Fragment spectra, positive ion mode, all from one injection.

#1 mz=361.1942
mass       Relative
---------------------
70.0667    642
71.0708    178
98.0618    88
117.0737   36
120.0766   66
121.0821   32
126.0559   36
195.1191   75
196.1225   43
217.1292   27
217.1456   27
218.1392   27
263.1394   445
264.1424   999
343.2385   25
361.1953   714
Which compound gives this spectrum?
Composition C19H26N3O4+; not identified further. What was isolated is the M+1 isotope of that ion. RT 8.2 min.

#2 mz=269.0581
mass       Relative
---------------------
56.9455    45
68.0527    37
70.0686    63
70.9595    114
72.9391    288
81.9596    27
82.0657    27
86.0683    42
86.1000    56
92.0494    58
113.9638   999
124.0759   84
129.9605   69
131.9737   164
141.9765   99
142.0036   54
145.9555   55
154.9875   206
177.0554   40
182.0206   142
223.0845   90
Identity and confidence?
By mass alone: 92.0494 C6H6N+. Tentative formulas, best first: C11H13N2O4S+ (45% of fragment height). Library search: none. RT 8.2 min.

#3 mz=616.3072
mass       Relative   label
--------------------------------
70.0673    91
101.0730   22
115.0859   26         C5H11N2O+
120.0815   15
129.0643   34
166.0868   67         C9H12NO2+
181.0973   44         C9H13N2O2+
198.1250   78
208.1061   58
209.0937   48         C10H13N2O3+
211.1213   20
226.1193   360        C10H16N3O3+
239.1137   22
240.0969   20
243.1396   39         C16H19O2+
245.1116   41
257.1198   33
263.1215   27
263.1389   65         C14H19N2O3+
279.1301   15
326.1903   55
337.1489   55
353.0475   18
354.1767   505        C15H24N5O5+
373.1874   170
374.1651   36         C14H24N5O7+
391.2063   72         C17H31N2O8+
443.1058   16
451.2333   13
484.2290   14
502.2399   21         C23H32N7O6+
519.2460   17
599.2751   84
599.3203   16
614.3549   25
616.3083   999        precursor
Annotation?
Tentatively NC(=O)CCC(NC(=O)C1CCCN1)C(=O)NC(CCC(N)=O)C(=O)N1CCCC1C(=O)NC(Cc1ccccc1)C(=O)O or a related isomer (C29H41N7O8, [M+H]+). Class: Polypeptides. Confidence 0.52. RT 8.2 min.
Chance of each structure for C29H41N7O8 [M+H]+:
- 0.33 NC(=O)CCC(NC(=O)C1CCCN1)C(=O)NC(CCC(N)=O)C(=O)N1CCCC1C(=O)NC(Cc1ccccc1)C(=O)O
- 0.67 not listed

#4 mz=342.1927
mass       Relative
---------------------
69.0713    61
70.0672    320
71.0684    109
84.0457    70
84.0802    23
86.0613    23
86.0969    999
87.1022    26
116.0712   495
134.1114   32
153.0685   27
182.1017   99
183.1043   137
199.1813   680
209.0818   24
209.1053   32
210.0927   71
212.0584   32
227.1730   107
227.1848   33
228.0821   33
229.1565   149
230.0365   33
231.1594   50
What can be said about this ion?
By mass alone: 116.0712 C5H10NO2+, 86.0969 C5H12N+. Often a marker: 86.0969 (leucine or isoleucine immonium); isomers are possible. Formula: undetermined. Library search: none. RT 8.3 min.

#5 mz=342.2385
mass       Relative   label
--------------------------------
56.0515    25
69.0715    80
70.0670    344
71.0655    33
84.0468    43
86.0977    999        C5H12N+
116.0703   659        C5H10NO2+
171.1830   43
181.0932   22
182.1027   44
183.0934   59
183.1036   33
199.1808   717        C11H23N2O+
210.0965   40
212.0556   24
227.1746   263        C12H23N2O2+
229.1489   198
310.1035   29
Identity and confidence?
Tentatively Ile-Ile-Pro, CCC(C)C(N)C(=O)NC(C(=O)N1CCCC1C(=O)O)C(C)CC or a related isomer (C17H31N3O4, [M+H]+). Class: Carboxylic acids and derivatives. Confidence 0.52. RT 8.2 min.
Chance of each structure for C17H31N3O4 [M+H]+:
- 0.17 Ile-Ile-Pro, CCC(C)C(N)C(=O)NC(C(=O)N1CCCC1C(=O)O)C(C)CC
- 0.08 Ile-Leu-Pro, CCC(C)C(N)C(=O)NC(CC(C)C)C(=O)N1CCCC1C(=O)O
- 0.05 Leu-Ile-Pro, CCC(C)C(NC(=O)C(N)CC(C)C)C(=O)N1CCCC1C(=O)O
- 0.05 Leu-Leu-Pro, CC(C)CC(N)C(=O)NC(CC(C)C)C(=O)N1CCCC1C(=O)O
- 0.65 not listed

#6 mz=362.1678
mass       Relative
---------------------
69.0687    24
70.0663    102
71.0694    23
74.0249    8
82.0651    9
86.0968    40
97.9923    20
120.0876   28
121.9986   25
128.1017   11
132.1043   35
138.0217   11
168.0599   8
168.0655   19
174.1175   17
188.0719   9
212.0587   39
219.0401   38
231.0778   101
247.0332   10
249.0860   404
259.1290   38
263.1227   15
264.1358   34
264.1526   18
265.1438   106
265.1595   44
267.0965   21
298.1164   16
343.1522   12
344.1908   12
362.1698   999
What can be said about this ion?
By mass alone: 86.0968 C5H12N+, 70.0663 C4H8N+. Often a marker: 70.0663 (proline immonium); isomers are possible. Formula: undetermined. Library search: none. RT 8.3 min.

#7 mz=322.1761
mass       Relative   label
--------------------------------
55.0574    135
57.0607    30
72.0826    661
103.0541   43         C8H7+
120.0814   999        C8H10N+
129.1036   82         C6H13N2O+
131.0461   28
157.0966   142        C7H13N2O2+
166.0860   753        C9H12NO2+
177.1028   218        C10H13N2O+
223.1068   558        C11H15N2O3+
277.1454   35
Annotation?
[M+H]+ of C16H23N3O4; probably Val-Gly-Phe, CC(C)C(N)C(=O)NCC(=O)NC(Cc1ccccc1)C(=O)O or a near isomer. Class: Polypeptides. Confidence 0.71. RT 8.3 min.
Chance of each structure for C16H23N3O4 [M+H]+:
- 0.71 Val-Gly-Phe, CC(C)C(N)C(=O)NCC(=O)NC(Cc1ccccc1)C(=O)O
- 0.29 not listed

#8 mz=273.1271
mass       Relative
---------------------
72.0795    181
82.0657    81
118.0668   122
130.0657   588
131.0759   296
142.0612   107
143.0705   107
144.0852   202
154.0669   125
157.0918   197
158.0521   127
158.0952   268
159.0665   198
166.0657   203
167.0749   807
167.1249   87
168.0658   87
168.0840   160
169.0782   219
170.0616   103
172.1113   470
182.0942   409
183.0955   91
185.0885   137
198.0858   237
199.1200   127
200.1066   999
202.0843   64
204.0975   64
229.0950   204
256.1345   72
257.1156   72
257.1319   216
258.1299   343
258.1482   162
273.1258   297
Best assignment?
Precursor loses C5H7NO3 to 144.0852. By mass alone: 82.0657 C5H8N+. Formula: undetermined. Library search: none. RT 8.2 min.

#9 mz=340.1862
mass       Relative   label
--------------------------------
69.0716    27
70.0672    970
84.0458    398
86.0970    284        C5H12N+
132.1034   144
181.0978   999        C9H13N2O2+
209.0929   446        C10H13N2O3+
229.1523   156
276.1735   26
322.1781   46         C16H24N3O4+
340.1903   41         precursor
Which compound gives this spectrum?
Tentative composition C16H26N3O5+. Another ion of the same compound would help confirm this. Confidence 0.88. RT 8.3 min.

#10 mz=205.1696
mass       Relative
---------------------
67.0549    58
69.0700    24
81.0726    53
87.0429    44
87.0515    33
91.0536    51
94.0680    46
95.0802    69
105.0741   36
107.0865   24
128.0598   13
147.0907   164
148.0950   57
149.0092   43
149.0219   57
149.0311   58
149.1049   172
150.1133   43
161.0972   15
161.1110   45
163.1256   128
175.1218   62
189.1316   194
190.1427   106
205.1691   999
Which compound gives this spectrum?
Tentative composition C13H21N2+. This spectrum alone may not be enough to confirm it. RT 8.3 min.

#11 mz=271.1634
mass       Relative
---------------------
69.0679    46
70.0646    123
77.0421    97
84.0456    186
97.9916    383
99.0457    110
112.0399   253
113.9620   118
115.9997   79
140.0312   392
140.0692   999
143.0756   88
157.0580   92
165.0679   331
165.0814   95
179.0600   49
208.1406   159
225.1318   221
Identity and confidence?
Tentative composition C13H23N2O4+. Another ion of the same compound would help confirm this. RT 8.3 min.

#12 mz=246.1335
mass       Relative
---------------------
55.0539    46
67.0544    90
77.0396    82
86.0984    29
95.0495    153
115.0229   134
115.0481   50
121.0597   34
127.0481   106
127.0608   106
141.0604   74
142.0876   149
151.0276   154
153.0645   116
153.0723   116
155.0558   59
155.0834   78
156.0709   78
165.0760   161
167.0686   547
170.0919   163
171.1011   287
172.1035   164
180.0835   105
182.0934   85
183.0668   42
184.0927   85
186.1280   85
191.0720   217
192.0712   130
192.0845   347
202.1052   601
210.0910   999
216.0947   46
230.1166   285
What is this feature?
Precursor loses C2H5NO2 to 171.1011. By mass alone: 142.0876 C7H12NO2+, 77.0396 C6H5+, 67.0544 C5H7+. Formula: undetermined. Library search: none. RT 8.3 min.

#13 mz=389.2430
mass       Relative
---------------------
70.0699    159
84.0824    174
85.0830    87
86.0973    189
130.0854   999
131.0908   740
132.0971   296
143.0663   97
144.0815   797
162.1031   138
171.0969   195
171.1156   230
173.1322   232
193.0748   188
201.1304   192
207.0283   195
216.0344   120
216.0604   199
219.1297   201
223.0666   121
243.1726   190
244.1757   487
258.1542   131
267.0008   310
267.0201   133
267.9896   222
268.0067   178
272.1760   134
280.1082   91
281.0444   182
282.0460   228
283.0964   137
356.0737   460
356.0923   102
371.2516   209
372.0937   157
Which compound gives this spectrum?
By mass alone: 144.0815 C10H10N+, 86.0973 C5H12N+. Often a marker: 86.0973 (leucine or isoleucine immonium); isomers are possible. Formula: undetermined. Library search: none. RT 8.3 min.

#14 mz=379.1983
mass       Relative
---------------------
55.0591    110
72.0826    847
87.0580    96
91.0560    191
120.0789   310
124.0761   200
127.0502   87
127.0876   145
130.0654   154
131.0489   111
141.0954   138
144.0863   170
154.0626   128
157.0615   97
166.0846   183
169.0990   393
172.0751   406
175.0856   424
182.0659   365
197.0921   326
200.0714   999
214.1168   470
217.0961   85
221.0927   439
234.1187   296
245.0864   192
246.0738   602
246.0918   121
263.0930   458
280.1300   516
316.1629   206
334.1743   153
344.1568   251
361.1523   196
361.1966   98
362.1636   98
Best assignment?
By mass alone: 130.0654 C9H8N+, 127.0876 C6H11N2O+. Often a marker: 130.0654 (indole methylene); isomers are possible. Formula: undetermined. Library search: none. RT 8.1 min.

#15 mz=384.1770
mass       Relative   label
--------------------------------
70.0674    387
84.0455    322        C4H6NO+
96.0453    28
98.0972    28
102.0526   43
116.0648   31
138.0543   33
144.1014   999        C7H14NO2+
153.0616   35
167.0796   160
181.0970   38
181.1345   38
195.0705   129
195.0810   59         C14H11O+
209.0932   138        C10H13N2O3+
209.1177   21
209.1360   41
225.1384   75         C15H17N2+
225.1512   90
225.1706   32
237.1282   22
241.0748   33
241.0925   66
292.1266   49
What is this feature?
Tentative composition C17H26N3O7+. Confidence 0.79. RT 8.1 min.

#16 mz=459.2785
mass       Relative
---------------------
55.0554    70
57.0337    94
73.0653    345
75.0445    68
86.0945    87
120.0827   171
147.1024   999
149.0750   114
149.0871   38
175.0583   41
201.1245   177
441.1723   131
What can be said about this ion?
By mass alone: 147.1024 C7H15O3+, 75.0445 C3H7O2+, 57.0337 C3H5O+, 55.0554 C4H7+. Formula: undetermined. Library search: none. RT 8.2 min.

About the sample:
Source given for the study: vinegar
Acquired on: Agilent 5977B,  TripleTOF5600
Material: commercial vinegar
Title: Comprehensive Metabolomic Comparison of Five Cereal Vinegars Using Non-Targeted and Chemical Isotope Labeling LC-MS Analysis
